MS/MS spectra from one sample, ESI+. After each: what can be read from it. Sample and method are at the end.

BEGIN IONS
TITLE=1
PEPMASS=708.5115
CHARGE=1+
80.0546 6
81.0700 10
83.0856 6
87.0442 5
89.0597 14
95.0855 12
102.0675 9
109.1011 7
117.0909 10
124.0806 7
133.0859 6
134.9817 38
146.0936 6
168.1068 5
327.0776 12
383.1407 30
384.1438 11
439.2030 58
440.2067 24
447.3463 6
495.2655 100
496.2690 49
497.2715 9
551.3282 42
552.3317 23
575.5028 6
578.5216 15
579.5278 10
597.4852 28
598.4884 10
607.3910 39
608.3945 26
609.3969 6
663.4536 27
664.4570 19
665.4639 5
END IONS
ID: Losses from the precursor: C2H7N to 663.4536. Low-mass fragments fit 95.0855 C7H11+, 89.0597 C4H9O2+, 81.0700 C6H9+. No confident formula. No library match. Elutes at 349 s.

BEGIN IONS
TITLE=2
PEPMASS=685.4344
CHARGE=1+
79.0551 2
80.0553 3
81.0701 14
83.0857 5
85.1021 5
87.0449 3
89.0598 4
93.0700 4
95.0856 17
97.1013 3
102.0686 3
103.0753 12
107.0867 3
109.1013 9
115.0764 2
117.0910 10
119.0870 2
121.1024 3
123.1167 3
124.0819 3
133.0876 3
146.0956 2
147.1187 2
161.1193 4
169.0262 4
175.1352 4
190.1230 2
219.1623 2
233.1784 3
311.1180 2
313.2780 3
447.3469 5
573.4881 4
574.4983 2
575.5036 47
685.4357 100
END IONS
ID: Tentative composition C42H63NaO4P+. This ion alone may not settle the call. Elutes at 353 s.

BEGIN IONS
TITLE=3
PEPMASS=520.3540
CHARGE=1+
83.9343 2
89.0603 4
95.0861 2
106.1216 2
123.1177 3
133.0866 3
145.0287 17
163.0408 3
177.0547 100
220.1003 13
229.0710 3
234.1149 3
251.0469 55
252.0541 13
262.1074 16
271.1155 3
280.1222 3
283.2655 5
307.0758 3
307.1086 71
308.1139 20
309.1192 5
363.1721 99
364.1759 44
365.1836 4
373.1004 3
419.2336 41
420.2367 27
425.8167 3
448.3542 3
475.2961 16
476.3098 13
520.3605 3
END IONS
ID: Losses from the precursor: C2H7N to 475.2961. Assigned ions: 363.1721 C20H28O4P+, 307.1086 C16H20O4P+, 251.0469 C12H12O4P+. Tentative composition C30H51NO4P+. Elutes at 350 s.

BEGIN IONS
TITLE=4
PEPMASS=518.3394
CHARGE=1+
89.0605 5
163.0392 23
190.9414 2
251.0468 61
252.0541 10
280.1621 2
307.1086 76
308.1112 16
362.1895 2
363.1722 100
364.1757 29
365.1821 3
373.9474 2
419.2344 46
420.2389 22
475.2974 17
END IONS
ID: Assigned ions: 363.1722 C20H28O4P+, 307.1086 C16H20O4P+. Tentative composition C30H49NO4P+. Elutes at 351 s.

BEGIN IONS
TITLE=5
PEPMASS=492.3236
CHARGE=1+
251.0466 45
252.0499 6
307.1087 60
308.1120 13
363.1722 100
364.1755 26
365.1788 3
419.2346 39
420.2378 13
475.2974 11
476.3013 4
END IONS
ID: Losses from the precursor: NH3 to 475.2974. Tentatively bis(2,4-ditert-butylphenyl) hydrogen phosphate, CC(C)(C)c1ccc(OP(=O)(O)Oc2ccc(C(C)(C)C)cc2C(C)(C)C)c(C(C)(C)C)c1 (C28H43O4P, [M+NH4]+). Elutes at 349 s.
Candidates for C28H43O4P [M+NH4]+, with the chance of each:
- bis(2,4-ditert-butylphenyl) hydrogen phosphate, CC(C)(C)c1ccc(OP(=O)(O)Oc2ccc(C(C)(C)C)cc2C(C)(C)C)c(C(C)(C)C)c1, p=64%
- bis(2,6-ditert-butylphenyl) hydrogen phosphate, CC(C)(C)c1cccc(C(C)(C)C)c1OP(=O)(O)Oc1c(C(C)(C)C)cccc1C(C)(C)C, p=4%
- bis(3,5-ditert-butylphenyl) hydrogen phosphate, CC(C)(C)c1cc(OP(=O)(O)Oc2cc(C(C)(C)C)cc(C(C)(C)C)c2)cc(C(C)(C)C)c1, p=3%
- not listed, p=29%

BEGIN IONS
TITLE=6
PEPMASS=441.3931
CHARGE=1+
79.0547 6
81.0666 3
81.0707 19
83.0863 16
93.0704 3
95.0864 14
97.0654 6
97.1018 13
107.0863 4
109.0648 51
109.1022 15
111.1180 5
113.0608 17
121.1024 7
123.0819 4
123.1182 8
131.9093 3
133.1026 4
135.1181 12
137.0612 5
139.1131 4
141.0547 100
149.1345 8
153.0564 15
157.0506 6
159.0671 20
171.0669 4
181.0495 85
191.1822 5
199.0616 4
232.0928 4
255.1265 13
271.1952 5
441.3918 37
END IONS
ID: Probably MG 24:1, C27H52O4, as [M+H]+. Elutes at 352 s.

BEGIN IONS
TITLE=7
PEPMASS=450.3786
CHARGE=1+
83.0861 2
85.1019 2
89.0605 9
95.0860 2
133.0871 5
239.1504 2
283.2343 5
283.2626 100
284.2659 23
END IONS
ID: Tentative composition C24H52NO6+. This scan alone may not settle the call. Some main peaks are unassigned, so the spectrum may be mixed. Elutes at 348 s.

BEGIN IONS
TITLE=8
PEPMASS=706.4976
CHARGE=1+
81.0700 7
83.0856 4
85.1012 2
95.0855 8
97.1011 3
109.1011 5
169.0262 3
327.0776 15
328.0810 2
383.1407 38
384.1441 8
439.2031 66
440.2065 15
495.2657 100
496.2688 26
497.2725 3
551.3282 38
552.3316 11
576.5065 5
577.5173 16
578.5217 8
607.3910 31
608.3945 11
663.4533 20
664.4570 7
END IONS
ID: Low-mass fragments fit 95.0855 C7H11+, 81.0700 C6H9+. No confident formula. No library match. Elutes at 352 s.

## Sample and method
Source: Zea mays
Mass spectrometer: Q-Exactive
Preparation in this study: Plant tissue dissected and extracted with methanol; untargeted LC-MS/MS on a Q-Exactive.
Material: corn plant tissue
Extract: methanol
Treatment: untreated control
Data set: Corn-Bacillus Interaction V
Accession: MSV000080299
